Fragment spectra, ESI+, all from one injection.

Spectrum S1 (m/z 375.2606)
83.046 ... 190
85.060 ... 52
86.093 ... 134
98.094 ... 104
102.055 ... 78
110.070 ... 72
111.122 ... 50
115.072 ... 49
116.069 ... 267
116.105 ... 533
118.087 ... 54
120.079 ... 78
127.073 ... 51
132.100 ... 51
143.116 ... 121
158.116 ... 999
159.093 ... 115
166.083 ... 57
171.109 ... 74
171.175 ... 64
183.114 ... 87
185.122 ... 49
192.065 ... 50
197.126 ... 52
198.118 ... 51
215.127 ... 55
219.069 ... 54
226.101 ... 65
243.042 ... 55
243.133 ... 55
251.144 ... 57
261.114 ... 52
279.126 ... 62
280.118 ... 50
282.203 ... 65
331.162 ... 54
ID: Small ions: 116.069 C5H10NO2+, 102.055 C4H8NO2+, 98.094 C6H12N+. tR 3.5 min.

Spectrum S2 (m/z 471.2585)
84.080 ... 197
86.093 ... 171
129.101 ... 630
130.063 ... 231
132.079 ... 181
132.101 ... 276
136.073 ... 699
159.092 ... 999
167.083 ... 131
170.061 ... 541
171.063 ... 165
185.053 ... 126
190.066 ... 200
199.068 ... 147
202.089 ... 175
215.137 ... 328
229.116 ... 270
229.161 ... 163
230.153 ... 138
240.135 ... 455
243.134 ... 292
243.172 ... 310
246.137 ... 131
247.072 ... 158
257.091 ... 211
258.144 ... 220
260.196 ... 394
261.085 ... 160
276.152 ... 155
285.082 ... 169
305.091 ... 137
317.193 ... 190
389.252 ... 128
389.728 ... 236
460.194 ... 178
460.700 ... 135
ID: Small ions: 132.079 C9H10N+, 84.080 C5H10N+. Possible markers: 84.080 (lysine or pipecolate immonium). tR 3.5 min.

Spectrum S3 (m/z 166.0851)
77.037 ... 170 (C6H5+ loss of C3H7NO2)
91.052 ... 311
92.056 ... 37
102.044 ... 74
103.053 ... 999 (C8H7+ loss of CH5NO2)
104.056 ... 115
118.062 ... 72
119.071 ... 48
120.080 ... 250 (C8H10N+ loss of CH2O2)
ID: Ion C9H12NO2+, likely [M+H]+ of C9H11NO2; structure open. A better scan would help confirm this. tR 0.5 min.
Ranked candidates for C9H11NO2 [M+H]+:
- Phenylalanine, NC(Cc1ccccc1)C(=O)O 26%
- other 74%

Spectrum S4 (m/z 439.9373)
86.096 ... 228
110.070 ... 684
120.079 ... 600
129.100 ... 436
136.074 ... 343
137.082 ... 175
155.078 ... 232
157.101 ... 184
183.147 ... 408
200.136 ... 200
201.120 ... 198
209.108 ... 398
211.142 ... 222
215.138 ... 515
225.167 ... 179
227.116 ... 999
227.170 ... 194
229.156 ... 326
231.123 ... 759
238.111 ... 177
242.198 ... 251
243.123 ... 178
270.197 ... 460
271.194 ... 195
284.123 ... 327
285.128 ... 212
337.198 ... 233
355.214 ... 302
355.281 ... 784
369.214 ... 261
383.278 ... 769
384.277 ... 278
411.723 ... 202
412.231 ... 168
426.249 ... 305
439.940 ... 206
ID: Small ions: 120.079 C8H10N+, 86.096 C5H12N+. Possible markers: 120.079 (phenylalanine immonium), 86.096 (leucine or isoleucine immonium). tR 3.6 min.

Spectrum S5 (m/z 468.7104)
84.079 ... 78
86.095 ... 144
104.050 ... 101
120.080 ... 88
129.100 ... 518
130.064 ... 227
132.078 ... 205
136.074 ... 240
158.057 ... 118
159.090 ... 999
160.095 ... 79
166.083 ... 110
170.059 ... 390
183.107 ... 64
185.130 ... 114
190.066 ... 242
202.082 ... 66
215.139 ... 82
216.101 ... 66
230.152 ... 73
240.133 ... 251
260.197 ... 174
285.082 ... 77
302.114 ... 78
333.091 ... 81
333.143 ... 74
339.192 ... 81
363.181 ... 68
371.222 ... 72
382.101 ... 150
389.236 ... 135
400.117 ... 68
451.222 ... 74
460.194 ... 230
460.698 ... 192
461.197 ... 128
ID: Small ions: 159.090 C10H11N2+, 130.064 C9H8N+, 120.080 C8H10N+, 86.095 C5H12N+, 84.079 C5H10N+. Possible markers: 159.090 (tryptophan immonium), 130.064 (indole methylene). tR 3.5 min.

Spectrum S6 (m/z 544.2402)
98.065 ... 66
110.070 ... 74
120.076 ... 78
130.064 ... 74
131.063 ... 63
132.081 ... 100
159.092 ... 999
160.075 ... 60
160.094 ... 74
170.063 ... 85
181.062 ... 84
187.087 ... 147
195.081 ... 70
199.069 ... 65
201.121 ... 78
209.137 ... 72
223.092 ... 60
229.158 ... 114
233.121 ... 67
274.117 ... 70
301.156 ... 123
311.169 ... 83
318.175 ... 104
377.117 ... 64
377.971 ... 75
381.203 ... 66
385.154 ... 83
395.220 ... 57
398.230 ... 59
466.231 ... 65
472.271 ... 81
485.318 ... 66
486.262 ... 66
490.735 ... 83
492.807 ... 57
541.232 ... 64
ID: Ion formula probably C26H34N5O8+. A better scan would help confirm this. tR 4.2 min.

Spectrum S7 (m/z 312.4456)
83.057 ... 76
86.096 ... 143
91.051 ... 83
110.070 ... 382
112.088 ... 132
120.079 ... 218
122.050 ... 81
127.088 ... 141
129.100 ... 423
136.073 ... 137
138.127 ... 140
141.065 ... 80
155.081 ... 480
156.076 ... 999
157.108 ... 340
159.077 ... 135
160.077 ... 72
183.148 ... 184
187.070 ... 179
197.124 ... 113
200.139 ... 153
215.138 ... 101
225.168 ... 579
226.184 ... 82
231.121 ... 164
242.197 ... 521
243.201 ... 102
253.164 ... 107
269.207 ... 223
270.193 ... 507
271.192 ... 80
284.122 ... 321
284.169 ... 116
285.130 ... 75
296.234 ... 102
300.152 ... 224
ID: Small ions: 86.096 C5H12N+. tR 3.5 min.

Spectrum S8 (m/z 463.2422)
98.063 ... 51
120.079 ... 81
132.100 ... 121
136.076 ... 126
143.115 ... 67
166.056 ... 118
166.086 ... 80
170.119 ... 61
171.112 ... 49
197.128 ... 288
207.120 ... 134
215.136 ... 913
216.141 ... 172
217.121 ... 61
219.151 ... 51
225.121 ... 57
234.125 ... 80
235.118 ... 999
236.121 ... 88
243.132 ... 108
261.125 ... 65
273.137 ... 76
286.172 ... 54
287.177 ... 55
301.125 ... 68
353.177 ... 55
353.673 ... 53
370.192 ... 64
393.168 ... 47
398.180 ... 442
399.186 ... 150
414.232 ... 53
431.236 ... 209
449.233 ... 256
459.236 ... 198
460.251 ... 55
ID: Small ions: 166.086 C9H12NO2+, 136.076 C8H10NO+. tR 3.7 min.

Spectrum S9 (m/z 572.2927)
84.084 ... 63
91.051 ... 67
120.075 ... 103 (C3H10N3O2+)
129.101 ... 96 (C6H13N2O+)
136.074 ... 337 (C8H10NO+)
141.097 ... 64
144.014 ... 79
152.077 ... 63
175.122 ... 72 (C11H15N2+)
181.062 ... 67
195.113 ... 66
197.121 ... 77 (C5H17N4O4+)
199.070 ... 114 (C8H11N2O4+)
201.123 ... 63 (C9H17N2O3+)
213.088 ... 91
214.083 ... 63 (C13H12NO2+)
215.138 ... 78 (C10H19N2O3+)
217.077 ... 176
227.066 ... 88
229.154 ... 999 (C11H21N2O3+)
230.078 ... 65
230.157 ... 489
244.160 ... 114
245.073 ... 174
246.079 ... 143 (C6H16NO9+)
308.166 ... 63
327.178 ... 98 (C17H27O6+)
343.155 ... 73 (C13H27O10+)
350.141 ... 70
350.170 ... 72
361.198 ... 80
373.226 ... 64 (C13H33N4O8+)
428.262 ... 65
508.263 ... 63
567.305 ... 84
569.273 ... 120
ID: Ion C25H42N5O10+, likely [M+H]+ of C25H41N5O10; structure open. A better scan would help confirm this. tR 3.3 min.

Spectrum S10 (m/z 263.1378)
88.037 ... 63
91.054 ... 79 (C7H7+)
95.048 ... 72 (C6H7O+)
103.052 ... 527 (C8H7+)
104.059 ... 148
110.072 ... 102
115.051 ... 61
116.071 ... 107
118.060 ... 101
120.078 ... 999
129.067 ... 82
130.063 ... 110 (C9H8N+)
130.102 ... 71
132.080 ... 101 (C9H10N+)
141.097 ... 60
143.071 ... 122 (C10H9N+•)
146.063 ... 68
154.047 ... 66
159.089 ... 132 (C10H11N2+)
160.071 ... 64
169.038 ... 66
170.054 ... 47
170.099 ... 58
175.124 ... 61
177.022 ... 47
189.071 ... 47
195.040 ... 61
196.053 ... 97
263.139 ... 64 (precursor)
ID: Ion C14H19N2O3+, likely [M+H]+ of C14H18N2O3; structure open. tR 3.0 min.

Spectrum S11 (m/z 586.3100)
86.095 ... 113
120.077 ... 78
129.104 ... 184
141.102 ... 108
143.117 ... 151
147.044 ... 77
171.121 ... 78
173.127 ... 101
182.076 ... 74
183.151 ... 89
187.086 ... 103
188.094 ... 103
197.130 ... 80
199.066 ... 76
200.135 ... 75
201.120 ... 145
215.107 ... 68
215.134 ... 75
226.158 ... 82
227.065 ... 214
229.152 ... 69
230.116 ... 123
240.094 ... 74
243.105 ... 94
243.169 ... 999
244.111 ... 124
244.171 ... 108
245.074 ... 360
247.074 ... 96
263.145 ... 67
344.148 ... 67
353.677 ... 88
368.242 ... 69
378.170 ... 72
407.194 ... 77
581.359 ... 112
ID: Small ions: 143.117 C7H15N2O+, 141.102 C7H13N2O+, 86.095 C5H12N+. tR 3.8 min.

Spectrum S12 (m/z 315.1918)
84.044 ... 118 (C4H6NO+)
84.080 ... 164 (C5H10N+)
96.049 ... 102
110.070 ... 999
114.072 ... 81
120.078 ... 660
124.078 ... 84
129.100 ... 729 (C6H13N2O+)
131.083 ... 82 (C10H11+)
132.080 ... 134 (C9H10N+)
156.075 ... 81
159.117 ... 90
164.118 ... 454 (C11H16O+•)
166.060 ... 85
166.088 ... 100
183.150 ... 163
185.090 ... 108 (C8H13N2O3+)
192.115 ... 138
200.177 ... 110
209.138 ... 428 (C12H19NO2+•)
210.138 ... 129
212.141 ... 150
216.123 ... 111 (C13H16N2O+•)
219.126 ... 96
221.109 ... 105
225.174 ... 83
226.077 ... 92
237.136 ... 309
238.153 ... 118 (C14H22O3+•)
254.157 ... 81
257.169 ... 88
258.167 ... 115 (C13H24NO4+ loss of C2H3NO)
267.179 ... 117
273.131 ... 143
290.120 ... 86
293.142 ... 98
ID: Ion formula probably C15H27N2O5+. A better scan would help confirm this. tR 3.1 min.

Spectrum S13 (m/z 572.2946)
102.059 ... 103
120.076 ... 191 (C3H10N3O2+)
126.054 ... 77 (C6H8NO2+)
129.097 ... 94
136.074 ... 79 (C8H10NO+)
169.097 ... 81
171.112 ... 81 (C8H15N2O2+)
185.090 ... 83 (C8H13N2O3+)
189.028 ... 76 (C9H5N2O3+)
198.127 ... 77 (C14H16N+)
199.068 ... 200
201.096 ... 139 (C7H13N4O3+)
201.118 ... 191
205.099 ... 100 (C16H13+)
215.136 ... 92 (C10H19N2O3+)
217.083 ... 203
227.064 ... 97 (C9H11N2O5+)
227.106 ... 134 (C15H15O2+)
229.110 ... 90
229.154 ... 999 (C11H21N2O3+)
230.079 ... 135 (C13H12NO3+)
230.156 ... 293
231.097 ... 135 (C12H13N3O2+•)
245.076 ... 305
246.078 ... 99
283.143 ... 111 (C17H19N2O2+)
304.169 ... 81 (C21H22NO+)
306.144 ... 73
321.196 ... 113
359.124 ... 81
371.196 ... 82 (C14H31N2O9+)
397.162 ... 79
421.721 ... 86
459.252 ... 95
511.473 ... 82
542.560 ... 85
ID: Ion formula probably C25H42N5O10+. A better scan would help confirm this. tR 3.2 min.

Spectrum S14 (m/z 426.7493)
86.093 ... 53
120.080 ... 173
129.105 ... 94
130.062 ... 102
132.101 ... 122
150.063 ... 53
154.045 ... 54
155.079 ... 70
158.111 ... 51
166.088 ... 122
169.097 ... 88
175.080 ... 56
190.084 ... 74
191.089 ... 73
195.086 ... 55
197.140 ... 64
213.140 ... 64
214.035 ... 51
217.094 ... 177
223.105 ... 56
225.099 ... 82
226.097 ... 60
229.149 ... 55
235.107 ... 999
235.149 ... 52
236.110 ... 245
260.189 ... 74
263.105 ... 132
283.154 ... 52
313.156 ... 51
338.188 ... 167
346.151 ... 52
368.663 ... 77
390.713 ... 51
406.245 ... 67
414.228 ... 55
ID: Small ions: 132.101 C6H14NO2+, 120.080 C8H10N+. Possible markers: 120.080 (phenylalanine immonium). tR 3.9 min.

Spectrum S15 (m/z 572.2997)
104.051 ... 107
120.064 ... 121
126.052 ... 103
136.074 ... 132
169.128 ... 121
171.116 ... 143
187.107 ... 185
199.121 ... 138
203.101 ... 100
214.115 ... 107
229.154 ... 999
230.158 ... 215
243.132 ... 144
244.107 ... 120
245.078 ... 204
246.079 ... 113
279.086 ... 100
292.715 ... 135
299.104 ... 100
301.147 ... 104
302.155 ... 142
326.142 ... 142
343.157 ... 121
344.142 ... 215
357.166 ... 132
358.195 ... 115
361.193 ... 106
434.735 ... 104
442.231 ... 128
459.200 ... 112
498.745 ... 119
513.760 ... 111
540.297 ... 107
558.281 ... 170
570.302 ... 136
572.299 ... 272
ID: Small ions: 171.116 C13H15+, 120.064 C4H10NO3+. tR 3.2 min.

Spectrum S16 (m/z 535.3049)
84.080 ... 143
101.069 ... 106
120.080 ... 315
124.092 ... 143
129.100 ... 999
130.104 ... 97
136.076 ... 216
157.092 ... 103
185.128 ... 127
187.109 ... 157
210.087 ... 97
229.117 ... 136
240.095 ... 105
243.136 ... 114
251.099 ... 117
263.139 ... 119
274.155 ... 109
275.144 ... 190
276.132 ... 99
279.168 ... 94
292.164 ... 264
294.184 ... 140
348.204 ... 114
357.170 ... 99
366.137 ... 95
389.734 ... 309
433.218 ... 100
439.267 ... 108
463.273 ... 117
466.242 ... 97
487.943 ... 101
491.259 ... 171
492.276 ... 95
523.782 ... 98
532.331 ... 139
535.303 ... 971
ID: Small ions: 120.080 C8H10N+, 101.069 C4H9N2O+, 84.080 C5H10N+. Possible markers: 120.080 (phenylalanine immonium). tR 3.3 min.

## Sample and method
Organism: Homo sapiens
Instrument: maXis
Study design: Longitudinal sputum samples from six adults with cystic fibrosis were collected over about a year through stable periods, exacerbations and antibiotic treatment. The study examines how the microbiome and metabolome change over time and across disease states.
This injection: method: Bruker maXis Impact II, C18 reversed-phase LC-MS/MS; material: sputum; clinical group: cystic fibrosis; extract: ethyl acetate and methanol
Dataset: Longitudinal CF Sputum Samples
Tags: Cystic Fibrosis
